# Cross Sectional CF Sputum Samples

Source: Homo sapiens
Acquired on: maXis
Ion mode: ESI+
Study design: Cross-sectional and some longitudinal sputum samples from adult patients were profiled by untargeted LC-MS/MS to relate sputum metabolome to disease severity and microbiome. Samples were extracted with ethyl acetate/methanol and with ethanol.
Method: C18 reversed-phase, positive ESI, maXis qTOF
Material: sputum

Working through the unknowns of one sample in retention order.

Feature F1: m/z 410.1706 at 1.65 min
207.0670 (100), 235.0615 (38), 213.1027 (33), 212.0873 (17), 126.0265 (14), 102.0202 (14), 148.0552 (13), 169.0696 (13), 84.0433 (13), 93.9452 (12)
Tentative composition C22H24N3O5+. Estimated probability 0.52.
Fragment ions: 235.0615 C12H11O5+ (C10H13N3 lost); 213.1027 C13H13N2O+ (C9H11NO4 lost); 207.0670 C14H9NO+•; 84.0433 C4H6NO+

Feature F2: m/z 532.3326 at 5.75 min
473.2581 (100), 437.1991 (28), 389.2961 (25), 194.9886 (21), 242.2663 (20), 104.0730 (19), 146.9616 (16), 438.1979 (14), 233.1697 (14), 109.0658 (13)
Neutral losses: C3H9N to 473.2581. Low-mass fragments fit 109.0658 C7H9O+. No formula scored well. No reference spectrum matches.

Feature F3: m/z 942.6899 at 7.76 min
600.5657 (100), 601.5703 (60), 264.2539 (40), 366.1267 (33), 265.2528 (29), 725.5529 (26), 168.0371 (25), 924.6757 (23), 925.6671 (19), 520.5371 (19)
Likely the lipid Hex2Cer 40:3;O2 (C52H95NO13, [M+H]+). Estimated probability 0.76.
Fragment ions: 925.6671 C52H93O13+ (NH3 lost); 924.6757 C52H94NO12+ (H2O lost); 725.5529 C42H77O9+; 265.2528 C18H33O+

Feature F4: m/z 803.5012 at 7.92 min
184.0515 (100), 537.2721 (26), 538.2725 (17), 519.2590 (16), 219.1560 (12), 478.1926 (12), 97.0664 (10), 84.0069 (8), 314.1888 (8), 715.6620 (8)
Tentative composition C44H77KO8P+. This ion alone may not settle the call. Estimated probability 0.61.
Fragment ions: 537.2721 C27H47KO6P+; 184.0515 C12H8O2+•
